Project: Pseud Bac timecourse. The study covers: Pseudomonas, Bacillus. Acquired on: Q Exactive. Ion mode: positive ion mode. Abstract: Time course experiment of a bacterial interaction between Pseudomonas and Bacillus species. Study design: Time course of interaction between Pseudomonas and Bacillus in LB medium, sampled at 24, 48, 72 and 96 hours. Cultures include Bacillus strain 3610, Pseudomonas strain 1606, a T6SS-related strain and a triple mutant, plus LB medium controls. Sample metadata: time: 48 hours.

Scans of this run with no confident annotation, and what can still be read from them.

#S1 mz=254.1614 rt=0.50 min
[98.0600, 2]
[125.0709, 3]
[166.1340, 2]
[167.1180, 8] "C9H15N2O+"
[194.1289, 16] "C10H16N3O+"
[195.1128, 100] "C10H15N2O2+"
[212.1395, 1]
[220.1079, 1]
[237.1348, 7] "C11H17N4O2+"
[254.1612, 98] "precursor"
ID: [M+H]+ of C11H19N5O2; a weak lead is Verpacamide A, NC(N)=NCCCC1NC(=O)C2CCCN2C1=O or something close to it. Class: Carboxylic acids and derivatives.
Chance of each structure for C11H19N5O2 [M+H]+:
60% Verpacamide A, NC(N)=NCCCC1NC(=O)C2CCCN2C1=O
40% none of these

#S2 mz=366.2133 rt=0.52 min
[83.0605, 2]
[86.0966, 11] "C5H12N+"
[95.0604, 2]
[110.0713, 72] "C5H8N3+"
[116.0706, 4] "C5H10NO2+"
[120.0809, 2]
[136.0758, 10] "C8H10NO+"
[138.0664, 4] "C6H8N3O+"
[156.0769, 6] "C6H10N3O2+"
[166.0613, 66] "C7H8N3O2+"
[166.0853, 2]
[178.1340, 13] "C10H16N3+"
[190.1339, 4]
[203.1026, 27] "C8H15N2O4+"
[206.1289, 1]
[207.1609, 4]
[223.1556, 18] "C11H19N4O+"
[229.1548, 6] "C11H21N2O3+"
[233.1281, 5] "C13H17N2O2+"
[234.1239, 44] "C12H16N3O2+"
[235.1191, 19] "C11H15N4O2+"
[251.1503, 100] "C12H19N4O2+"
[253.1295, 7] "C11H17N4O3+"
[261.1231, 4] "C14H17N2O3+"
[269.1610, 3]
[330.1927, 4] "C17H24N5O2+"
[348.2031, 4]
[366.2136, 10] "precursor"
ID: [M+H]+ of C17H27N5O4; a weak lead is CC(C)CC(N)C(=O)NC(Cc1cnc[nH]1)C(=O)N1CCCC1C(=O)O or something close to it.
Chance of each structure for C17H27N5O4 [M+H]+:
39% CC(C)CC(N)C(=O)NC(Cc1cnc[nH]1)C(=O)N1CCCC1C(=O)O
17% CCC(C)C(N)C(=O)NC(Cc1cnc[nH]1)C(=O)N1CCCC1C(=O)O
44% none of these

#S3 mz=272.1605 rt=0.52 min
[118.0864, 2]
[127.0866, 100] "C6H11N2O+"
[128.0707, 2]
[155.0816, 58] "C7H11N2O2+"
[169.1335, 1]
[173.0922, 3]
[209.0924, 1]
[215.1393, 26] "C10H19N2O3+"
[226.1551, 3]
[227.1032, 1]
[254.1496, 2]
[255.1339, 5] "C12H19N2O4+"
[272.1602, 13] "precursor"
ID: Likely Gly-Pro-Val, CC(C)C(NC(=O)C1CCCN1C(=O)CN)C(=O)O or a close isomer (C12H21N3O4, [M+H]+). Class: Polypeptides.
Chance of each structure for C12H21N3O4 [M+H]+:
74% Gly-Pro-Val, CC(C)C(NC(=O)C1CCCN1C(=O)CN)C(=O)O
26% none of these

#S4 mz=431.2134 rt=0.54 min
[86.0965, 16] "C5H12N+"
[98.0601, 2]
[102.0548, 1]
[116.0706, 3]
[126.0551, 2]
[130.0500, 2]
[142.1227, 6] "C8H16NO+"
[148.0606, 5] "C5H10NO4+"
[157.0974, 10] "C7H13N2O2+"
[169.1336, 16] "C9H17N2O+"
[181.0974, 2]
[185.0920, 15] "C8H13N2O3+"
[187.1442, 8] "C9H19N2O2+"
[189.0871, 1]
[197.1284, 13] "C10H17N2O2+"
[199.0715, 1]
[199.1074, 6] "C9H15N2O3+"
[203.1029, 4]
[215.1391, 6] "C10H19N2O3+"
[217.0827, 7] "C8H13N2O5+"
[217.1185, 100] "C9H17N2O4+"
[235.0925, 17] "C8H15N2O6+"
[284.1599, 3]
[314.1357, 2]
[318.1658, 2]
[332.1452, 35] "C13H22N3O7+"
[413.2014, 1]
[431.2137, 23] "precursor"
ID: Likely formula C18H30N4O8 ([M+H]+, ion C18H31N4O8+). This scan alone may not settle the call.
Chance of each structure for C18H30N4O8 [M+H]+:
18% CC(C)C(N)C(=O)N1CCCC1C(=O)NC(CO)C(=O)NC(CCC(=O)O)C(=O)O (in silico)
82% none of these

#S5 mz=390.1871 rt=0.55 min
[84.0446, 20] "C4H6NO+"
[86.0966, 100] "C5H12N+"
[102.0550, 17] "C4H8NO2+"
[129.0659, 1]
[130.0499, 12] "C5H8NO3+"
[148.0605, 19] "C5H10NO4+"
[152.1070, 3]
[170.1177, 3]
[180.1017, 1]
[195.0765, 2]
[196.1441, 1]
[197.1288, 8] "C10H17N2O2+"
[197.1472, 1]
[198.1311, 1]
[213.0873, 3]
[215.1393, 71] "C10H19N2O3+"
[223.0706, 1]
[241.0820, 15] "C10H13N2O5+"
[243.1340, 49] "C11H19N2O4+"
[259.0924, 26] "C10H15N2O6+"
[277.1029, 6] "C10H17N2O7+"
[372.1909, 1]
[390.1881, 3] "precursor"
ID: [M+H]+ of C16H27N3O8; a weak lead is Leu-Glu-Glu, CC(C)CC(N)C(=O)NC(CCC(=O)O)C(=O)NC(CCC(=O)O)C(=O)O or something close to it.
Chance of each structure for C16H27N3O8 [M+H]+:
40% Leu-Glu-Glu, CC(C)CC(N)C(=O)NC(CCC(=O)O)C(=O)NC(CCC(=O)O)C(=O)O
6% Ile-Glu-Glu, CCC(C)C(N)C(=O)NC(CCC(=O)O)C(=O)NC(CCC(=O)O)C(=O)O
54% none of these

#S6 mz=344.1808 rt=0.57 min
[84.0445, 7] "C4H6NO+"
[84.0811, 2]
[86.0966, 4] "C5H12N+"
[102.0550, 14] "C4H8NO2+"
[116.0707, 100] "C5H10NO2+"
[118.0863, 17] "C5H12NO2+"
[129.1024, 8] "C6H13N2O+"
[130.1057, 5]
[133.0606, 2]
[147.0767, 2]
[156.1023, 2]
[173.1286, 1]
[181.0973, 19] "C9H13N2O2+"
[183.1131, 7] "C9H15N2O2+"
[183.1490, 6] "C10H19N2O+"
[199.1072, 4] "C9H15N2O3+"
[201.1235, 52] "C9H17N2O3+"
[209.0924, 20] "C10H13N2O3+"
[211.1443, 2]
[215.1395, 4]
[227.1028, 16] "C10H15N2O4+"
[229.1185, 36] "C10H17N2O4+"
[230.1142, 3]
[231.1171, 3]
[245.1113, 1]
[245.1348, 5]
[326.1719, 3]
[344.1839, 4] "precursor"
ID: Likely Glu-Val-Pro, CC(C)C(NC(=O)C(N)CCC(=O)O)C(=O)N1CCCC1C(=O)O or a close isomer (C15H25N3O6, [M+H]+). Class: Carboxylic acids and derivatives.
Chance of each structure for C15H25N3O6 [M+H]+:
72% Glu-Val-Pro, CC(C)C(NC(=O)C(N)CCC(=O)O)C(=O)N1CCCC1C(=O)O
28% none of these

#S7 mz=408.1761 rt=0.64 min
[91.0545, 1]
[98.0603, 2]
[119.0495, 2]
[130.0498, 2]
[136.0757, 32] "C8H10NO+"
[147.0439, 3]
[147.0762, 3]
[148.0604, 5] "C5H10NO4+"
[148.0796, 1]
[227.1034, 2]
[233.1287, 14] "C13H17N2O2+"
[244.1297, 4] "C10H18N3O4+"
[245.1131, 100] "C10H17N2O5+"
[261.1234, 11] "C14H17N2O3+"
[408.1765, 18] "precursor"
ID: Likely Tyr-Pro-Glu, NC(Cc1ccc(O)cc1)C(=O)N1CCCC1C(=O)NC(CCC(=O)O)C(=O)O or a close isomer (C19H25N3O7, [M+H]+). Class: Polypeptides.
Chance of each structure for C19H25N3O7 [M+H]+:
77% Tyr-Pro-Glu, NC(Cc1ccc(O)cc1)C(=O)N1CCCC1C(=O)NC(CCC(=O)O)C(=O)O
23% none of these

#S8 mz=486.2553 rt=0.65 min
[84.0444, 1]
[84.0808, 4] "C5H10N+"
[86.0966, 38] "C5H12N+"
[129.1020, 4] "C6H13N2O+"
[130.0861, 4] "C6H12NO2+"
[131.1179, 15] "C6H15N2O+"
[147.1128, 5] "C6H15N2O2+"
[148.0606, 3]
[208.0959, 5]
[225.1238, 5] "C11H17N2O3+"
[229.1544, 1]
[242.1500, 13] "C11H20N3O3+"
[245.1134, 100] "C10H17N2O5+"
[260.1971, 3]
[486.2518, 6] "precursor"
ID: Tentative composition C21H36N5O8+.
